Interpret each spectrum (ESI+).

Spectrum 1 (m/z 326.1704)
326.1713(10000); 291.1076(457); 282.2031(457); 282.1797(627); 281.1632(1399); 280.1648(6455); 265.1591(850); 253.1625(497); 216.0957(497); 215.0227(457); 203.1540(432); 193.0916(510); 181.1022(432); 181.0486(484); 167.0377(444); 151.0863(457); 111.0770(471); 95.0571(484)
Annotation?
Mass differences fit CH2O2 to 280.1648. Ion C15H24N3O5+, likely [M+H]+ of C15H23N3O5; structure open. Class: Carboxylic acids and derivatives. This scan alone may not settle the call. Confidence 0.75. RT 2.1 min.
Structure candidates for C15H23N3O5 [M+H]+, most likely first: O=C(O)CCCCCCCC(=O)NC(Cc1cnc[nH]1)C(=O)O (in silico), p=14%; other, p=86%

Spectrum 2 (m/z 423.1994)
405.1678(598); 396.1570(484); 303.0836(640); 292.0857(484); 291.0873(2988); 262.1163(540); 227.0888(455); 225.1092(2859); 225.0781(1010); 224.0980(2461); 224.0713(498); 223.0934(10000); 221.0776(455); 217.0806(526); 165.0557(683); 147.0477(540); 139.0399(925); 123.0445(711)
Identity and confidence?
Tentative composition C20H32NaO8+. Confidence 0.86. RT 2.0 min.

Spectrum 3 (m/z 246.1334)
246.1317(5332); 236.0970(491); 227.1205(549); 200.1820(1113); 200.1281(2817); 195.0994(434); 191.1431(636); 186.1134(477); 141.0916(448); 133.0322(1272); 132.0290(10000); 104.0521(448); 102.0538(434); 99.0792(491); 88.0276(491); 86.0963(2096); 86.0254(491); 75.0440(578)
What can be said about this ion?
Mass differences fit CH2O2 to 200.1281. Ion C11H20NO5+, likely [M+H]+ of C11H19NO5; structure open. Class: Carboxylic acids and derivatives. Confidence 0.79. RT 2.1 min.
Structure candidates for C11H19NO5 [M+H]+, most likely first: 2-(4-carboxybutanoylamino)-4-methylpentanoic acid, CC(C)CC(NC(=O)CCCC(=O)O)C(=O)O, p=13%; 2-(1,4-dioxane-2-carbonylamino)-3-methylpentanoic acid, CCC(C)C(NC(=O)C1COCCO1)C(=O)O, p=3%; other, p=84%

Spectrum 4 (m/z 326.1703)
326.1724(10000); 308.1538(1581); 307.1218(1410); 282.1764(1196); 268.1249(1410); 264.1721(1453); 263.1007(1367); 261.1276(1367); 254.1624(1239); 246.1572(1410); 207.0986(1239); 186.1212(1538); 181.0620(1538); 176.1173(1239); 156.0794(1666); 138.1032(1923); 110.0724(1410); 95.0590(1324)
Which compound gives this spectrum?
Tentative composition C15H24N3O5+. This scan alone may not settle the call. Confidence 0.70. RT 1.9 min.
Structure candidates for C15H23N3O5 [M+H]+, most likely first: O=C(O)CCCCCCCC(=O)NC(Cc1cnc[nH]1)C(=O)O (in silico), p=13%; other, p=87%

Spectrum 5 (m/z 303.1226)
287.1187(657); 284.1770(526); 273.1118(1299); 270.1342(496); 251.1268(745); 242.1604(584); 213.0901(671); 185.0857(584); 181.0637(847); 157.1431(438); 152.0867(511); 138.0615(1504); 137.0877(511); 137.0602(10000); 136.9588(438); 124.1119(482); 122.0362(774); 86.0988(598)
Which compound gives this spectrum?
Mass differences fit CH2O to 273.1118. Tentative composition C17H19O5+. Confidence 0.56. RT 2.2 min.

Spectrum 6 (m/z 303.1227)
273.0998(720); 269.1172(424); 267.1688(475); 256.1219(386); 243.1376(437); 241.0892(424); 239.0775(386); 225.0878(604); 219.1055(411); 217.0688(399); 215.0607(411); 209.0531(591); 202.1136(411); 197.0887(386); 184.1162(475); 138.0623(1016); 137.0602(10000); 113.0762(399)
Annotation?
Tentative composition C17H19O5+. Confidence 0.59. RT 2.2 min.

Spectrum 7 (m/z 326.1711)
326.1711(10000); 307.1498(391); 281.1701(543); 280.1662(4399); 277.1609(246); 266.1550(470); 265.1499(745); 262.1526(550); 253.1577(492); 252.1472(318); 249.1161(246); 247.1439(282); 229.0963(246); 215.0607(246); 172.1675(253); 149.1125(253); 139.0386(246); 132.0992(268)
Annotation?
Mass differences fit CH2O2 to 280.1662. Ion C15H24N3O5+, likely [M+H]+ of C15H23N3O5; structure open. Class: Carboxylic acids and derivatives. This scan alone may not settle the call. Confidence 0.76. RT 2.1 min.
Structure candidates for C15H23N3O5 [M+H]+, most likely first: O=C(O)CCCCCCCC(=O)NC(Cc1cnc[nH]1)C(=O)O (in silico), p=14%; other, p=86%

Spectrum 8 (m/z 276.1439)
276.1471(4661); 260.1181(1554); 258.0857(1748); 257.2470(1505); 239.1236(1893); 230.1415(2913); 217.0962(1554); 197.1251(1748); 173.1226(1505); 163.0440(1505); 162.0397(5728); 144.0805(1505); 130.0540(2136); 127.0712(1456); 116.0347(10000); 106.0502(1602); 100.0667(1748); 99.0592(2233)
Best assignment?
Formula: undetermined. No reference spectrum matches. RT 2.1 min.

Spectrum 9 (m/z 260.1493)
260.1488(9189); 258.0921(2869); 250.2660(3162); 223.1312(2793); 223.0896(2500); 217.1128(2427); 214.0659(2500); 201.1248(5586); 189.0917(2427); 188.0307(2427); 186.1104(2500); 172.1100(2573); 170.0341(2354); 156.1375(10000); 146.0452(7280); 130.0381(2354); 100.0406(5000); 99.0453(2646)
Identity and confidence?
Tentative composition C12H22NO5+. This scan alone may not settle the call. Some main peaks are unassigned, so the spectrum may be mixed. RT 2.2 min.

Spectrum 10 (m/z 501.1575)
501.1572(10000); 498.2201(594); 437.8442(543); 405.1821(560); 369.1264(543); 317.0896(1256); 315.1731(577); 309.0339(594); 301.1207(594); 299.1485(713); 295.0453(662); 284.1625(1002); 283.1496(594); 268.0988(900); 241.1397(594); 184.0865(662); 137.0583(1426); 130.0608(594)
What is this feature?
Tentatively Kelampayoside A, COc1cc(OC2OC(COC3OCC(O)(CO)C3O)C(O)C(O)C2O)cc(OC)c1OC or a related isomer (C20H30O13, [M+Na]+). Another ion of the same compound would help confirm this. Confidence 0.59. RT 2.2 min.

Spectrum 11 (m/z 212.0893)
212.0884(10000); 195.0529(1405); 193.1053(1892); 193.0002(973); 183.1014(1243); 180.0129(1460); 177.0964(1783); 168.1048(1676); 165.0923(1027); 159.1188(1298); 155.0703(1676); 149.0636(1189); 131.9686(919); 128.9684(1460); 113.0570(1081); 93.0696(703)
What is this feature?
Ion formula C8H15NNaO4+; adduct and structure open. Another ion of the same compound would help confirm this. RT 2.0 min.

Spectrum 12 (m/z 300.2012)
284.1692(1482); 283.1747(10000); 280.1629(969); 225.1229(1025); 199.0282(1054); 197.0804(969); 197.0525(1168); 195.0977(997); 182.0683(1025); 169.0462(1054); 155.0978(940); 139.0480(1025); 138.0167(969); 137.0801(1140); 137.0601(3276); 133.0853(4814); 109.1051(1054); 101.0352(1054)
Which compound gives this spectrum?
Mass differences fit NH3 to 283.1747. Likely Hexaethylene glycol, OCCOCCOCCOCCOCCOCCO (C12H26O7, [M+NH4]+). Class: Organooxygen compounds. This scan alone may not settle the call. Confidence 0.86. RT 2.1 min.
Structure candidates for C12H26O7 [M+NH4]+, most likely first: Hexaethylene glycol, OCCOCCOCCOCCOCCOCCO, p=86%; other, p=14%

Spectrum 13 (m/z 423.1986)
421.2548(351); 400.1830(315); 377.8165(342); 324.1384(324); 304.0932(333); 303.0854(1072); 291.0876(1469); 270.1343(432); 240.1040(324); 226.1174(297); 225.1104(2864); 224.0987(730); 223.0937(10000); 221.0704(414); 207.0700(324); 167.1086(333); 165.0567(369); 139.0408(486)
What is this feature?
Tentative composition C20H32NaO8+. Confidence 0.86. RT 2.0 min.

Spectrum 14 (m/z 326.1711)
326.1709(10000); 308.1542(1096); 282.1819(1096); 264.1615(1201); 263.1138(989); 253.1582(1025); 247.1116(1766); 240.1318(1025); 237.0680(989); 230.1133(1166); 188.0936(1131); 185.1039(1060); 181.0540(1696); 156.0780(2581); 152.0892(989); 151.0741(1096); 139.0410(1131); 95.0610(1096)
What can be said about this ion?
Mass differences fit CO2 to 282.1819. Tentative composition C15H24N3O5+. This scan alone may not settle the call. Confidence 0.72. RT 2.0 min.
Structure candidates for C15H23N3O5 [M+H]+, most likely first: O=C(O)CCCCCCCC(=O)NC(Cc1cnc[nH]1)C(=O)O (in silico), p=13%; other, p=87%

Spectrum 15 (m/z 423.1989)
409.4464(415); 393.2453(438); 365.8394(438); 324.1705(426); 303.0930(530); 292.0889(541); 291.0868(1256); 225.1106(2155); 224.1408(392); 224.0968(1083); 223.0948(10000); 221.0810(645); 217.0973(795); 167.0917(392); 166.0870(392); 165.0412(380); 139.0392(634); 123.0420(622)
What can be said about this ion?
Tentative composition C20H32NaO8+. Confidence 0.86. RT 1.9 min.

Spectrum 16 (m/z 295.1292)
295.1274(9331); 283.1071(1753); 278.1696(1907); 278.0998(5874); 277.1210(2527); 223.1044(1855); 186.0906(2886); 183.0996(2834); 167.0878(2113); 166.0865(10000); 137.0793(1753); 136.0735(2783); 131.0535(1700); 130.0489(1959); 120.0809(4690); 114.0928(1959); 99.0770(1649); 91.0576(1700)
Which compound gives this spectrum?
Mass differences fit H2O to 277.1210, C5H7NO3 to 166.0865. [M+H]+ of C14H18N2O5; best candidate, uncertain: Glutamylphenylalanine, NC(CCC(=O)NC(Cc1ccccc1)C(=O)O)C(=O)O. Class: Carboxylic acids and derivatives. Confidence 0.62. RT 1.9 min.
Structure candidates for C14H18N2O5 [M+H]+, most likely first: Glutamylphenylalanine, NC(CCC(=O)NC(Cc1ccccc1)C(=O)O)C(=O)O, p=62%; other, p=38%

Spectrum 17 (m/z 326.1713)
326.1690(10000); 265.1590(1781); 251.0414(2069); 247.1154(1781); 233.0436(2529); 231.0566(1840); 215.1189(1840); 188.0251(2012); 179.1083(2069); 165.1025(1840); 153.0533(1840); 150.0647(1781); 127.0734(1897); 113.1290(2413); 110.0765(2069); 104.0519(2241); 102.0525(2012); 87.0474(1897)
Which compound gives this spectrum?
Tentative composition C15H24N3O5+. This scan alone may not settle the call. RT 2.0 min.

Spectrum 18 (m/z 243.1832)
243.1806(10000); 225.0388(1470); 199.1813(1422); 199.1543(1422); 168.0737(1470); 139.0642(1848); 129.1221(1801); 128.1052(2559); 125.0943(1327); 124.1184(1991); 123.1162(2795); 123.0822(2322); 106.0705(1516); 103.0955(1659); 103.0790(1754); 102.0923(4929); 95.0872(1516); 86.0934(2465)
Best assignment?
Small ions: 95.0872 C7H11+. Formula: undetermined. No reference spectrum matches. RT 2.0 min.

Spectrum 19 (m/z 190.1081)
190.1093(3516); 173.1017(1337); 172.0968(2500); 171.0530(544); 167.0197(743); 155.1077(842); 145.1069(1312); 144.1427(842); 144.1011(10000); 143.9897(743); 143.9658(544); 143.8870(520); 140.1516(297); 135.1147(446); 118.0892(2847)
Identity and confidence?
Mass differences fit H2O to 172.0968. Ion formula C8H16NO4+; adduct and structure open. Class: Carboxylic acids and derivatives. This scan alone may not settle the call. Confidence 0.97. RT 2.0 min.

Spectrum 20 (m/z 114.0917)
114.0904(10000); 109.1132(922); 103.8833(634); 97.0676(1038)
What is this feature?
Tentative composition C6H12NO+. RT 1.9 min.

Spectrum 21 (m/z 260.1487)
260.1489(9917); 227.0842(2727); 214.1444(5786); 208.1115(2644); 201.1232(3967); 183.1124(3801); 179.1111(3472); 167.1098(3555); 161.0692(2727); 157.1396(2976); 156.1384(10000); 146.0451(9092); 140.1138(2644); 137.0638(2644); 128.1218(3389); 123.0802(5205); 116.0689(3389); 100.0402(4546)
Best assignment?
Mass differences fit CH2O2 to 214.1444. Tentative composition C12H22NO5+. This scan alone may not settle the call. RT 2.2 min.

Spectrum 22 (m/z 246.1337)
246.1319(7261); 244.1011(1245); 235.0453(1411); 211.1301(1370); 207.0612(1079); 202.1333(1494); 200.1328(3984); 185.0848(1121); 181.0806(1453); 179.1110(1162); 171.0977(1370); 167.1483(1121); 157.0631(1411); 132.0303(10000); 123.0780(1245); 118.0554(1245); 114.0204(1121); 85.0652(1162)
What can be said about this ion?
Tentative composition C11H20NO5+. This scan alone may not settle the call. RT 2.1 min.

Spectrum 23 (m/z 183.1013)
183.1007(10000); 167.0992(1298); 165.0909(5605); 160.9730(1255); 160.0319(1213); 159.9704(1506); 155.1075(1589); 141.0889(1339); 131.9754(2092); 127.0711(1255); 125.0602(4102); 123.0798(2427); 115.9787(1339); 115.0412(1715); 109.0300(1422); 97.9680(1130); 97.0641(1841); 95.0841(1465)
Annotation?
Mass differences fit H2O to 165.0909, CO to 155.1075, C2H4O2 to 123.0798. Ion C10H15O3+, likely [M+H]+ of C10H14O3; structure open. RT 1.9 min.

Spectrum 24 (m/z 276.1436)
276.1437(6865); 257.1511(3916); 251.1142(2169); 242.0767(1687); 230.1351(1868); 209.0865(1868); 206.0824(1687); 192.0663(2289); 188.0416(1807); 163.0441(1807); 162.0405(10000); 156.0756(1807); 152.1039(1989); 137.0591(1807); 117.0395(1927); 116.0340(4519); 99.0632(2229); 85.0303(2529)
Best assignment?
Small ions: 116.0340 C4H6NO3+, 85.0303 C4H5O2+. Formula: undetermined. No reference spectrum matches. RT 1.9 min.

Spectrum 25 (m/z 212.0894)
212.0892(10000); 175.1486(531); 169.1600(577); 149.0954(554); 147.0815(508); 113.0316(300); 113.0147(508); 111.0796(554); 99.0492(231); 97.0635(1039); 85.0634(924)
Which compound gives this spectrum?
Tentative composition C8H15NNaO4+. Another ion of the same compound would help confirm this. RT 2.0 min.

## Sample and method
Species: Homo sapiens
MS platform: maXis
Material: skin swab, chest
Time: Week 8
Clinical group: healthy
Method: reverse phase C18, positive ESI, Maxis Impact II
Data set: Lululemon clothes study
Keywords: clothes, beauty
